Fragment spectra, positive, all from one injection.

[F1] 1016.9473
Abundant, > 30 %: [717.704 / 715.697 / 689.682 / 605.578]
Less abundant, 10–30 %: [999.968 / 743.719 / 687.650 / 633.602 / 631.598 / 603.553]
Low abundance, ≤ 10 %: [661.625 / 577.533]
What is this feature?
Tentative composition C65H126NO6+. A better scan would help confirm this. Retention time: 74.6 min.

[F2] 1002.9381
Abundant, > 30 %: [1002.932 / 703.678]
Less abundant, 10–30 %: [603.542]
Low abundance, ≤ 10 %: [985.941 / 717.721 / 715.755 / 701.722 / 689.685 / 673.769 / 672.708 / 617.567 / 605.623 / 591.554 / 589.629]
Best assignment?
Tentative composition C64H124NO6+. Retention time: 74.5 min.
Fragment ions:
m/z 1002.932 C64H124NO6+ (precursor)
m/z 617.567 C37H77O6+
m/z 605.623 C41H81O2+

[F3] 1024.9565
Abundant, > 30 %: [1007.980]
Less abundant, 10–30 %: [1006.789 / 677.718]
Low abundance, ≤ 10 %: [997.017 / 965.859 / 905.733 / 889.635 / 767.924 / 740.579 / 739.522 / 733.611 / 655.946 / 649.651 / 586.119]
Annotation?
Tentative composition C67H126NO5+. A better scan would help confirm this. Much of the strong signal is not assigned to this ion. Retention time: 75.6 min.

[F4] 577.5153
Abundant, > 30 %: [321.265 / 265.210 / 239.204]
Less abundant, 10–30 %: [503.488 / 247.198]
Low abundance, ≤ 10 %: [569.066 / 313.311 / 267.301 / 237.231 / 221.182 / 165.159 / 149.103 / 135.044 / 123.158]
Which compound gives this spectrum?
Ion formula C37H69O4+; adduct and structure open. A better scan would help confirm this. Retention time: 75.1 min.

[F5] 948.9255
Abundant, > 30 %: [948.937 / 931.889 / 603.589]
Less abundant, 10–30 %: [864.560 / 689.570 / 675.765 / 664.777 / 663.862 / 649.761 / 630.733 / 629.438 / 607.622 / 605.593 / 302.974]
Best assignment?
Tentative composition C61H122NO5+. A better scan would help confirm this. Retention time: 75.7 min.

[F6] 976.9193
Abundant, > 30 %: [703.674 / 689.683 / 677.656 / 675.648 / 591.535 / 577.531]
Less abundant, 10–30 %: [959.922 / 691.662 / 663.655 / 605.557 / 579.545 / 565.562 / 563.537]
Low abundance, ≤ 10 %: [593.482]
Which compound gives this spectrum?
Ion formula C62H122NO6+; adduct and structure open. Retention time: 74.7 min.

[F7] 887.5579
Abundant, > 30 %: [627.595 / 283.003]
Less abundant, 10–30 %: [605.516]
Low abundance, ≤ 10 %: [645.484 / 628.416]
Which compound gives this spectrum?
A weak lead: PI 38:4, C47H83O13P, [M+H]+. A better scan would help confirm this. Retention time: 75.4 min.
Fragment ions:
m/z 645.484 C36H70O7P+
m/z 283.003 C4H12O12P+

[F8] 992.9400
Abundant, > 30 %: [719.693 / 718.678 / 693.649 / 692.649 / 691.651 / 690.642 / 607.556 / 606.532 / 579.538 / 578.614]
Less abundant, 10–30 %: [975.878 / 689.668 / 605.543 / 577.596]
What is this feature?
Tentative composition C63H124NO6+. What was isolated is the M+2 isotope of that ion. Retention time: 75.2 min.

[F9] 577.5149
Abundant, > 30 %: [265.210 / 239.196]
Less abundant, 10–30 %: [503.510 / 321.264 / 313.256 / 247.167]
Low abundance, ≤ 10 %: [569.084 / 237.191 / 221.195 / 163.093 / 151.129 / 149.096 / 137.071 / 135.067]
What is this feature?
Tentative composition C37H69O4+. A better scan would help confirm this. Retention time: 74.1 min.

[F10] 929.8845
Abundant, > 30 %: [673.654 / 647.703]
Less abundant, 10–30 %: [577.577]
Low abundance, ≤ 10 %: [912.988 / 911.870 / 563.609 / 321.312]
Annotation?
Tentative composition C61H117O5+. A better scan would help confirm this. Retention time: 74.4 min.

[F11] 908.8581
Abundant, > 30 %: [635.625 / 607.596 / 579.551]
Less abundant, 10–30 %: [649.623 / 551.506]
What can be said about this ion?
Tentative composition C57H114NO6+. A better scan would help confirm this. Retention time: 74.5 min.

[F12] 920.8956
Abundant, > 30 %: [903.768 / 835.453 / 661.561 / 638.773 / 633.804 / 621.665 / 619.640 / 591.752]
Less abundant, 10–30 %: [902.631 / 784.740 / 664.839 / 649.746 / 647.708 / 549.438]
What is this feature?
Tentative composition C59H118NO5+. A better scan would help confirm this. Retention time: 74.6 min.

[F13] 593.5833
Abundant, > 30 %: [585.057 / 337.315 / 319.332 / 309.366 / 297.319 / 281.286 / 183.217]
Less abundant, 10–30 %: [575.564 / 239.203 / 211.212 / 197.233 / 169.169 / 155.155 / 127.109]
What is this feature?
Tentative composition C39H77O3+. A better scan would help confirm this. Much of the strong signal is not assigned to this ion. Retention time: 74.9 min.

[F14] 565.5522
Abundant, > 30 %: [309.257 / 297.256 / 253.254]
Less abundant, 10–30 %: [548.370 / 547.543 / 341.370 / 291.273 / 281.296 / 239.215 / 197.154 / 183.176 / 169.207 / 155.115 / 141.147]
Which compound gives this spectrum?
Tentative composition C37H73O3+. Retention time: 75.3 min.

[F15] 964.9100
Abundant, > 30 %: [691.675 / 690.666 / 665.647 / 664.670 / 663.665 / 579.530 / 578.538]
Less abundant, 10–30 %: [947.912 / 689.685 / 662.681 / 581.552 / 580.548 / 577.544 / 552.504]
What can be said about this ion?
Tentative composition C61H120NO6+. What was isolated is the M+2 isotope of that ion. Retention time: 74.0 min.

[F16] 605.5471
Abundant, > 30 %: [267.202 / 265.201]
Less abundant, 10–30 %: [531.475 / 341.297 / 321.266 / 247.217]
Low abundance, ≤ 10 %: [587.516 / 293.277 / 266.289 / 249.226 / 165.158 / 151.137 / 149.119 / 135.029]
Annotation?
Ion formula C39H73O4+; adduct and structure open. A better scan would help confirm this. Retention time: 74.6 min.

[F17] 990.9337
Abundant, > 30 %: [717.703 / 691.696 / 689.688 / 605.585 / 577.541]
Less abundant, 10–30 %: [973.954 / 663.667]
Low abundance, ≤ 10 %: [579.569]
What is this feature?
Ion formula C63H124NO6+; adduct and structure open. A better scan would help confirm this. Retention time: 75.0 min.
Fragment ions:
m/z 691.696 C46H91O3+
m/z 605.585 C40H77O3+
m/z 579.569 C38H75O3+

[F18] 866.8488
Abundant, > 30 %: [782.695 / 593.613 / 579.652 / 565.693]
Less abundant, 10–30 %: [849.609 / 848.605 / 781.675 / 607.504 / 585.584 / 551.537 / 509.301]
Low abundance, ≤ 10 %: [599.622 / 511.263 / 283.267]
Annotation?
Tentative composition C55H112NO5+. A better scan would help confirm this. Retention time: 75.8 min.

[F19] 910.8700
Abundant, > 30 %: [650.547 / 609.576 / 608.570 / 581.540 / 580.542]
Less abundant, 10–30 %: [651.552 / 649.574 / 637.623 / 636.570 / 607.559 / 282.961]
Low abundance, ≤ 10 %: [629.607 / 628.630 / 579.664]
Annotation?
Tentative composition C57H114NO6+. What was isolated is the M+2 isotope of that ion. Retention time: 74.9 min.

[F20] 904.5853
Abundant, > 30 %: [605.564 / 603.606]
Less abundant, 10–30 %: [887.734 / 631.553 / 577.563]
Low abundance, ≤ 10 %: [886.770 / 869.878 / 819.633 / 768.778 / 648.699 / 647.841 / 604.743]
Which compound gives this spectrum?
Tentative composition C47H87NO13P+. Retention time: 75.5 min.
Fragment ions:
m/z 605.564 C43H73O+
m/z 603.606 C41H79O2+

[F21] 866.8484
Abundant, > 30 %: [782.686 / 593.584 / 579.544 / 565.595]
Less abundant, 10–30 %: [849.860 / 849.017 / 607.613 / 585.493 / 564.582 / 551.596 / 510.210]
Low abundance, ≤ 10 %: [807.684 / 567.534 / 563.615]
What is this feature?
Tentative composition C55H112NO5+. Retention time: 74.8 min.

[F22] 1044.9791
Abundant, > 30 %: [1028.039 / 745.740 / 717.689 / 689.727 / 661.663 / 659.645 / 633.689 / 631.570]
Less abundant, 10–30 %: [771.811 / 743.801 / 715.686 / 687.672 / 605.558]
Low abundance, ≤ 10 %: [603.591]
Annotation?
Tentative composition C67H130NO6+. A better scan would help confirm this. Retention time: 75.7 min.

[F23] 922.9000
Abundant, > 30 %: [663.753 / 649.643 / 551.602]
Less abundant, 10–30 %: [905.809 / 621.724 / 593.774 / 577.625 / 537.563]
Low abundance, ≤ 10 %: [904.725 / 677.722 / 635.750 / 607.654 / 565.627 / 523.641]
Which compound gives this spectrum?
Tentative composition C59H118NO5+. What was isolated is the M+2 isotope of that ion. Retention time: 74.7 min.

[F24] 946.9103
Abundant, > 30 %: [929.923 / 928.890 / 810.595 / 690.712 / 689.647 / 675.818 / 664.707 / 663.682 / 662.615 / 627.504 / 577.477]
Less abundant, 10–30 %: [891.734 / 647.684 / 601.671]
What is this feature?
Tentative composition C61H120NO5+. Retention time: 74.2 min.

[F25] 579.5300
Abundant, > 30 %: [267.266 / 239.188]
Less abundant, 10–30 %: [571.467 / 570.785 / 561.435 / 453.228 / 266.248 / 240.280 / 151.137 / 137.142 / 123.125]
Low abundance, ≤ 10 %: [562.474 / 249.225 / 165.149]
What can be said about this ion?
Ion formula C37H71O4+; adduct and structure open. A better scan would help confirm this. Retention time: 75.4 min.

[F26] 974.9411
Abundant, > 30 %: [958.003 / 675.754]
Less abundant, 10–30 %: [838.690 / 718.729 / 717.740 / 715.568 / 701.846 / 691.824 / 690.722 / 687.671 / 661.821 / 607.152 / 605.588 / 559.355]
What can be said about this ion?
Tentative composition C63H124NO5+. A better scan would help confirm this. Retention time: 75.3 min.

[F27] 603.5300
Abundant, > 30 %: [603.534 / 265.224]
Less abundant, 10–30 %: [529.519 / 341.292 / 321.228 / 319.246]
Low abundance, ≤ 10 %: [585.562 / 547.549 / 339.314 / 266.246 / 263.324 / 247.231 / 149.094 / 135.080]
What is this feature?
Tentative composition C39H71O4+. A better scan would help confirm this. Retention time: 75.5 min.

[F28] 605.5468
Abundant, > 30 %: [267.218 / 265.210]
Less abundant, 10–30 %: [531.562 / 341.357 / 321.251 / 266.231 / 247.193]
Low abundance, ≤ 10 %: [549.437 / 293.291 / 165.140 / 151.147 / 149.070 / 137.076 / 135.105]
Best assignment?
Tentative composition C39H73O4+. A better scan would help confirm this. Retention time: 75.6 min.

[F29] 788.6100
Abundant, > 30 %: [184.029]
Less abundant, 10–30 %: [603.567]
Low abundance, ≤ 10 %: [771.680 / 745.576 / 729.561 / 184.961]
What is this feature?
Tentative composition C44H87NO8P+. A better scan would help confirm this. Retention time: 75.4 min.

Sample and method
Organism or sample type: Homo sapiens
Instrument: LTQ Orbitrap Velos
Preparation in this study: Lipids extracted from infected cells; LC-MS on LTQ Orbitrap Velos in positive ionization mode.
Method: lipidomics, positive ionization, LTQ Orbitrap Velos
Material: cells
Treatment: icSARS-CoV delta ORF6 mutant infection
Dose: MOI 5
Time: 0 h post-infection
Strain: 2B4
Study: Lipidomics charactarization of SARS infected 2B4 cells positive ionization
